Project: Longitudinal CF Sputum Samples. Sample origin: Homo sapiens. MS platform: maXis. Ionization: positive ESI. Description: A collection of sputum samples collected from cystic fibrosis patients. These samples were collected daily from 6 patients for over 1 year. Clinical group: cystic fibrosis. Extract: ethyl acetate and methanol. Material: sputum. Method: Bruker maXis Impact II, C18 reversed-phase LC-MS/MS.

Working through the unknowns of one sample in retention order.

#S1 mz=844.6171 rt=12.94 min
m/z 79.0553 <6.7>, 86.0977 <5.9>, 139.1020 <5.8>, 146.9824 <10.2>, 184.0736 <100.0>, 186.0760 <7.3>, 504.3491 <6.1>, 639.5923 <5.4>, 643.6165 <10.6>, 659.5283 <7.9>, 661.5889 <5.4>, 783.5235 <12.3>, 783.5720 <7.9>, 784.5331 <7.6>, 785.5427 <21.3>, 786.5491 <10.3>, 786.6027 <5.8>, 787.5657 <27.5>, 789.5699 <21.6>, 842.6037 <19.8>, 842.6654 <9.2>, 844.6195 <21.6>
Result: Best ion formula, uncertain: C48H88NNaO7P+.
Fragment ions: 643.6165: C47H79+; 785.5427: C45H79NaO7P+ loss of C3H9N; 786.5491: C45H80NaO7P+•; 844.6195: C48H88NNaO7P+ precursor

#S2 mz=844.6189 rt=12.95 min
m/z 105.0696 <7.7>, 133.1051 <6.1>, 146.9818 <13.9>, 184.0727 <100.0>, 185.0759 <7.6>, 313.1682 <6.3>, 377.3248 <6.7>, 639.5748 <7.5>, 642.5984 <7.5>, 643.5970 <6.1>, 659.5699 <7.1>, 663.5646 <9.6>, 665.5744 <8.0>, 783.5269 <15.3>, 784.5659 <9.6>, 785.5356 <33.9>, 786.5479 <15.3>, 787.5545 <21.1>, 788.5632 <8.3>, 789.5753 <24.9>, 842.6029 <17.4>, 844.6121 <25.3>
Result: A weak lead: PC O-42:8, C50H86NO7P, [M+H]+.
Fragment ions: 105.0696: C8H9+; 643.5970: C43H79O3+; 659.5699: C39H80O5P+; 663.5646: C38H80O6P+; 789.5753: C47H82O7P+ loss of C3H5N; 844.6121: C50H87NO7P+ precursor

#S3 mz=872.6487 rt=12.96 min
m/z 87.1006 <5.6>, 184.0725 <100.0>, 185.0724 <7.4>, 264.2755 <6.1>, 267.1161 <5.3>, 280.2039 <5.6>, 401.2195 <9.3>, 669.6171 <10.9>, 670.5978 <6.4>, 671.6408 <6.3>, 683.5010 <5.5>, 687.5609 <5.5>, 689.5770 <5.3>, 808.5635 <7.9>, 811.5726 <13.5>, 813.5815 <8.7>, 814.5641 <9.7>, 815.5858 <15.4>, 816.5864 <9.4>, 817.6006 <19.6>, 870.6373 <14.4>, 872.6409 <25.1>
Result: A weak lead: PC 44:6, C52H92NO8P, [M+H-H2O]+.
Fragment ions: 267.1161: C21H15+; 669.6171: C45H81O3+; 816.5864: C48H83NO7P+ loss of C4H8

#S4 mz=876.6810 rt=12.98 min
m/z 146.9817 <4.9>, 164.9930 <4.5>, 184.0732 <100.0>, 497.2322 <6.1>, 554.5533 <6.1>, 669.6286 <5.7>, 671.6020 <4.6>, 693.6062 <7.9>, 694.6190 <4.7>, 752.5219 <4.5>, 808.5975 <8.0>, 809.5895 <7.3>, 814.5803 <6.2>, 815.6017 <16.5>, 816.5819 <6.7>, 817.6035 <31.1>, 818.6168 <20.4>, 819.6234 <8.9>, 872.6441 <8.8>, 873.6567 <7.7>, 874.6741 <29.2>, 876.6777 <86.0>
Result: C52H95NO7P+; most likely C52H94NO7P as [M+H]+. No structure assigned. Class: Glycerophospholipids.
Fragment ions: 817.6035: C49H86O7P+ loss of C3H9N; 818.6168: C49H87O7P+•; 819.6234: C49H88O7P+ loss of C3H7N

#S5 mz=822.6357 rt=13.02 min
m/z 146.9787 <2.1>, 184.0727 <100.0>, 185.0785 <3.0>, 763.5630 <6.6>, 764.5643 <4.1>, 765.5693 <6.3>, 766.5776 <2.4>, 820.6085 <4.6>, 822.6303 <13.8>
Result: Probably PC O-40:5, C48H88NO7P, as [M+H]+. This scan alone may not settle the call.
Fragment ions: 763.5630: C45H80O7P+ loss of C3H9N; 822.6303: C48H89NO7P+ precursor

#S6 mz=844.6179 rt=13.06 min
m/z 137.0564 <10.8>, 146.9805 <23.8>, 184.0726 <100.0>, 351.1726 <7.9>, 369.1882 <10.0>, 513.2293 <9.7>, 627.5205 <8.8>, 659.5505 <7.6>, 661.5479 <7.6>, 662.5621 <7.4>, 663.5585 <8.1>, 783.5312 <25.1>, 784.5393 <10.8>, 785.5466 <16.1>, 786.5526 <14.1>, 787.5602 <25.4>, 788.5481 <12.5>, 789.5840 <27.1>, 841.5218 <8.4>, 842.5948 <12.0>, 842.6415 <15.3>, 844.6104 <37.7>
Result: Best ion formula, uncertain: C50H87NO7P+. This scan alone may not settle the call.
Fragment ions: 351.1726: C26H23O+; 784.5393: C47H77O7P+•; 785.5466: C47H78O7P+ loss of C3H9N; 786.5526: C47H79O7P+•; 787.5602: C47H80O7P+ loss of C3H7N; 844.6104: C50H87NO7P+ precursor

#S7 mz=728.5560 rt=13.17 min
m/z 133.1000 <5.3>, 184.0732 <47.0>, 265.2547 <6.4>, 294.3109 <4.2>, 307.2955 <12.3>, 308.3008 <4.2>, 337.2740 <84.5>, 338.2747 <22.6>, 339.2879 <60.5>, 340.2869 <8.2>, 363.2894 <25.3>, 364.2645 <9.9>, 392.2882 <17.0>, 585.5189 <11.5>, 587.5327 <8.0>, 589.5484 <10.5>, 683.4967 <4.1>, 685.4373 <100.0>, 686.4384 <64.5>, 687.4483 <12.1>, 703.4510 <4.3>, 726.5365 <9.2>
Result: Composition C41H79NO7P+; not identified further.

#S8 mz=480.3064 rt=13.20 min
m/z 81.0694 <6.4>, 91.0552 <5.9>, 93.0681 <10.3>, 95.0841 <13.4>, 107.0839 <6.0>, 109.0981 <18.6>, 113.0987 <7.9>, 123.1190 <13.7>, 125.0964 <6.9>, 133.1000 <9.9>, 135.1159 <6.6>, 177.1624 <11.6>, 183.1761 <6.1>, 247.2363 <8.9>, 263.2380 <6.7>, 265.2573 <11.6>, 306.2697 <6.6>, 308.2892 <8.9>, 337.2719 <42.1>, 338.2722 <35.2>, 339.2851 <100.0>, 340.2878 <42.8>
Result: Composition C23H47NO7P+; not identified further.

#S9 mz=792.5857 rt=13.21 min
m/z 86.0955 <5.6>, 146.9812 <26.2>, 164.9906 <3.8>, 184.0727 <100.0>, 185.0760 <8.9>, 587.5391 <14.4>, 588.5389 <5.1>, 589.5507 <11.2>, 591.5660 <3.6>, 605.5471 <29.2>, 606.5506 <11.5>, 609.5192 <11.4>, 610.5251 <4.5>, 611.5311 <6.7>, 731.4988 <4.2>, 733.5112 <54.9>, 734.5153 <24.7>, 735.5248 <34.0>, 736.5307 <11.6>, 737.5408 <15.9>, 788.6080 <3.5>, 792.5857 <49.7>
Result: A weak lead: PC O-38:6, C46H82NO7P, [M+H]+. This scan alone may not settle the call.
Fragment ions: 86.0955: C5H12N+; 587.5391: C39H71O3+; 589.5507: C39H73O3+; 605.5471: C39H73O4+; 733.5112: C43H74O7P+ loss of C3H9N; 792.5857: C46H83NO7P+ precursor

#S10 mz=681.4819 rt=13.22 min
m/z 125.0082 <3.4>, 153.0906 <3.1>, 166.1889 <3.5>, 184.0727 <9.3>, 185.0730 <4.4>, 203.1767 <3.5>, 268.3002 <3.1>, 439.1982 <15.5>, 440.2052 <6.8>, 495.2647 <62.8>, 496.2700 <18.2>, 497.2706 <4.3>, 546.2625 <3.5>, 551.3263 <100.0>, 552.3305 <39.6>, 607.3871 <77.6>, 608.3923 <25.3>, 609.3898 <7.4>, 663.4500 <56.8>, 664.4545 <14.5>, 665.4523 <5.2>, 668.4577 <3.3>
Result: Tentatively Tris(2,4-di-tert-butylphenyl)phosphate, CC(C)(C)c1ccc(OP(=O)(Oc2ccc(C(C)(C)C)cc2C(C)(C)C)Oc2ccc(C(C)(C)C)cc2C(C)(C)C)c(C(C)(C)C)c1 (C42H63O4P, [M+NH4]+). The selected precursor is its M+1 isotope peak.

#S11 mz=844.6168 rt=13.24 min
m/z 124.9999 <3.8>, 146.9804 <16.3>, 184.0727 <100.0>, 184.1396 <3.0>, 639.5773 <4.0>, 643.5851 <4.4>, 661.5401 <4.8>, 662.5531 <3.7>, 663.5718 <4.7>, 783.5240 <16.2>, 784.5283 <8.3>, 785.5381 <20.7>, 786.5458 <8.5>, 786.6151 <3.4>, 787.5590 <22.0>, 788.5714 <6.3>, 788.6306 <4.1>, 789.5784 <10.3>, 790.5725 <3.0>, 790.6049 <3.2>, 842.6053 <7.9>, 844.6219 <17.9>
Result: Best ion formula, uncertain: C48H88NNaO7P+.
Fragment ions: 146.9804: C2H5NaO4P+; 663.5718: C45H75O3+; 787.5590: C45H81NaO7P+ loss of C3H7N; 789.5784: C47H82O7P+ loss of CH6NNa; 844.6219: C48H88NNaO7P+ precursor

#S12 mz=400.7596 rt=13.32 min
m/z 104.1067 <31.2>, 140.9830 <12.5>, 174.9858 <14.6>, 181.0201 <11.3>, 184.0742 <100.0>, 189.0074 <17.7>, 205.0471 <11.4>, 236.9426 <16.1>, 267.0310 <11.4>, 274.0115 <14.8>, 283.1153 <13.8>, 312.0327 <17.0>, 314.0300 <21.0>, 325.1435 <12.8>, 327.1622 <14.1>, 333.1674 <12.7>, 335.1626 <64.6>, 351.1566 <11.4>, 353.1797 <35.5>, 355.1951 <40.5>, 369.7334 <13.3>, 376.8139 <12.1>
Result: Fragments with one fitting formula: 104.1067 C5H14NO+. Commonly read as 104.1067 (choline), though other structures fit.

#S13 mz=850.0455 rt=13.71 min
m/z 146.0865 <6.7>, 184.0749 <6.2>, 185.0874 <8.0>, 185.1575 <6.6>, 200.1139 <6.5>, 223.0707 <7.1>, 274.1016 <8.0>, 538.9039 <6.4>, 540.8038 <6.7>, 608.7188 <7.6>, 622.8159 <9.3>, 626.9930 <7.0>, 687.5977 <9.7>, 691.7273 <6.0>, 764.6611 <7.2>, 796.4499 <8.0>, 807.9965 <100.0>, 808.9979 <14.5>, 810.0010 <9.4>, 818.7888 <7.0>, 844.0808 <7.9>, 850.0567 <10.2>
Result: Precursor loses C3H6 to 807.9965.
